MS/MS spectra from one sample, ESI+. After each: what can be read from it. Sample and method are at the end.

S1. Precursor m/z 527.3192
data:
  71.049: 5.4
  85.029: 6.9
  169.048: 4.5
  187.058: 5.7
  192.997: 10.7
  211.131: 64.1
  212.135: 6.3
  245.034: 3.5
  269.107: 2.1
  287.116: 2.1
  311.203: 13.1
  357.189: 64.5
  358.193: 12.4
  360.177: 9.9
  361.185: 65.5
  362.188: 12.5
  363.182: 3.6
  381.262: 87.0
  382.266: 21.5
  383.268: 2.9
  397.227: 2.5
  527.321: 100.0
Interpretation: [M+Na]+ of C26H48O9; a weak lead is Rha-C10-C10, CCCCCCCC(CC(=O)O)OC(=O)CC(CCCCCCC)OC1OC(C)C(O)C(O)C1O or something close to it. It comes off at 24.6 min.
Candidates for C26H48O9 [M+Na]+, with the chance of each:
  0.64 Rha-C10-C10, CCCCCCCC(CC(=O)O)OC(=O)CC(CCCCCCC)OC1OC(C)C(O)C(O)C1O
  0.05 CCCCCCCCC(OC(=O)CC(CCCCCCC)OC1OC(C)C(O)C(O)C1O)C(=O)O
  0.31 something else
Peak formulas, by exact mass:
  527.321 C26H48NaO9+ precursor
  381.262 C20H38NaO5+
  357.189 C16H30NaO7+
  211.131 C10H20NaO3+
  192.997 C3H6NaO8+
  187.058 C6H12NaO5+
  169.048 C6H10NaO4+
  85.029 C4H5O2+
  71.049 C4H7O+

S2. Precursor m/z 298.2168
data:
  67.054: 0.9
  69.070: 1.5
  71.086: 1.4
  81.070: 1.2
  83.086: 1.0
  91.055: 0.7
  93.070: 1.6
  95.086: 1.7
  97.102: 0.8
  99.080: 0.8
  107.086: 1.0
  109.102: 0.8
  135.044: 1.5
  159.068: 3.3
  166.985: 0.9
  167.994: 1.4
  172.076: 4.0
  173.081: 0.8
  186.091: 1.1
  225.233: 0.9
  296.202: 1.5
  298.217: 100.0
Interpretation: [M+H]+ of C20H27NO; a weak lead is CCCCCCCCC=CCc1cc(=O)c2ccccc2[nH]1 or something close to it. It comes off at 24.5 min.
Candidates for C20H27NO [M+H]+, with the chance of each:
  0.54 CCCCCCCCC=CCc1cc(=O)c2ccccc2[nH]1
  0.46 something else
Peak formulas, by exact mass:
  298.217 C20H28NO+ precursor
  186.091 C12H12NO+
  172.076 C11H10NO+
  159.068 C10H9NO+•
  109.102 C8H13+
  107.086 C8H11+
  99.080 C6H11O+
  97.102 C7H13+
  95.086 C7H11+
  93.070 C7H9+
  91.055 C7H7+
  83.086 C6H11+
  81.070 C6H9+
  71.086 C5H11+
  69.070 C5H9+
  67.054 C5H7+

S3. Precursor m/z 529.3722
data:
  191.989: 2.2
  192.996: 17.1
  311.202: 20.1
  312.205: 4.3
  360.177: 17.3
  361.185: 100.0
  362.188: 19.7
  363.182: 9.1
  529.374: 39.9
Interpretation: C28H58NaO3S2+; most likely C28H58O3S2 as [M+Na]+. No structure assigned. It comes off at 24.4 min.
Candidates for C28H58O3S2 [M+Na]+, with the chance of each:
  0.21 CCCCCCCCCCCCS(=O)CCOCCS(=O)CCCCCCCCCCCC (in silico)
  0.79 something else
Peak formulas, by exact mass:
  529.374 C28H58NaO3S2+ precursor
  361.185 C16H34NaO3S2+
  311.202 C16H32NaO2S+

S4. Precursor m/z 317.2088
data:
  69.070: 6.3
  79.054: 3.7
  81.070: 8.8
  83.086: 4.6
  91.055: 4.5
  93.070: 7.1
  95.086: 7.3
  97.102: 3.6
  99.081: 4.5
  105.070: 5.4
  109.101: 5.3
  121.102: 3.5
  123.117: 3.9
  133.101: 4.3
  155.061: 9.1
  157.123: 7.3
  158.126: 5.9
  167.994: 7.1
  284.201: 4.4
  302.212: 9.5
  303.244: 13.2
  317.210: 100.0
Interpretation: Tentative composition C18H30NaO3+. It comes off at 24.4 min.
Peak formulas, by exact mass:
  317.210 C18H30NaO3+ precursor
  157.123 C9H17O2+
  133.101 C10H13+
  123.117 C9H15+
  121.102 C9H13+
  109.101 C8H13+
  105.070 C8H9+
  99.081 C6H11O+
  97.102 C7H13+
  95.086 C7H11+
  93.070 C7H9+
  91.055 C7H7+
  83.086 C6H11+
  81.070 C6H9+
  79.054 C6H7+
  69.070 C5H9+

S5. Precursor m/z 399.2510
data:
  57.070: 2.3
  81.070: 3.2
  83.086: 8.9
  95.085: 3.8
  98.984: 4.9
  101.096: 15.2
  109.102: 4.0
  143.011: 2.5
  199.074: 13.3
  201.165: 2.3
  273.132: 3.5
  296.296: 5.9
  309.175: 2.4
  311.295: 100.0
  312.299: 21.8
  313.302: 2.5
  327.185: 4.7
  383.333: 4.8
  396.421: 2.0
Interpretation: Tentative composition C18H40O7P+. Some main peaks are unassigned, so the spectrum may be mixed. It comes off at 24.5 min.

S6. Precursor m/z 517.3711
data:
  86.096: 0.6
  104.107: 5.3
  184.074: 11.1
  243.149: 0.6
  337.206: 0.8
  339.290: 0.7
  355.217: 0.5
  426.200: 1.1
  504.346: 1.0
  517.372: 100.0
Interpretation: Fragments with one fitting formula: 104.107 C5H14NO+, 86.096 C5H12N+. Often a marker: 104.107 (choline); isomers are possible. No confident formula. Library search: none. It comes off at 24.3 min.

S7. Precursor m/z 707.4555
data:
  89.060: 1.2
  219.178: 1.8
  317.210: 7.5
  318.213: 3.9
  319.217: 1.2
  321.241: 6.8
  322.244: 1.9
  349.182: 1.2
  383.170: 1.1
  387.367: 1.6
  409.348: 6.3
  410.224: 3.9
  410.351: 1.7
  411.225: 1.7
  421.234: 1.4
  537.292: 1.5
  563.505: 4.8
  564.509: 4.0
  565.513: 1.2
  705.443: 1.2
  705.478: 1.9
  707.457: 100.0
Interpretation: Fragments with one fitting formula: 89.060 C4H9O2+. Often a marker: 89.060 (polyethylene glycol unit); isomers are possible. No confident formula. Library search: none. It comes off at 24.4 min.

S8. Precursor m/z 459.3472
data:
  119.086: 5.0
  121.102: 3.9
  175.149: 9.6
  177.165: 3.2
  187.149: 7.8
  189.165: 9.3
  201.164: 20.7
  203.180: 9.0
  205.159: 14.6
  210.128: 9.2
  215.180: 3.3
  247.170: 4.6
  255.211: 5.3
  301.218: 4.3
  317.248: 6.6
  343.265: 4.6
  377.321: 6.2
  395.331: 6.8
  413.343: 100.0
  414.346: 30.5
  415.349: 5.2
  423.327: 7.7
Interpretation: C29H47O4+; most likely C29H46O4 as [M+H]+. No structure assigned. It comes off at 24.5 min.
Peak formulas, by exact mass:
  423.327 C29H43O2+ (2 H2O lost)
  413.343 C28H45O2+ (CH2O2 lost)
  395.331 C28H43O+ (CH2O2 + H2O lost)
  377.321 C28H41+ (CH6O4 lost)
  343.265 C23H35O2+
  317.248 C21H33O2+
  301.218 C20H29O2+
  255.211 C19H27+
  247.170 C16H23O2+
  205.159 C14H21O+
  203.180 C15H23+
  201.164 C15H21+
  189.165 C14H21+
  187.149 C14H19+
  175.149 C13H19+
  119.086 C9H11+

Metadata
MS platform: maXis
Preparation in this study: Cultures grown in DMBgly, KsB, MM9 or R4 media; extracts analysed by LC-MS/MS on a maXis qTOF.
Sample metadata: run type: medium control; medium: KsB
Study: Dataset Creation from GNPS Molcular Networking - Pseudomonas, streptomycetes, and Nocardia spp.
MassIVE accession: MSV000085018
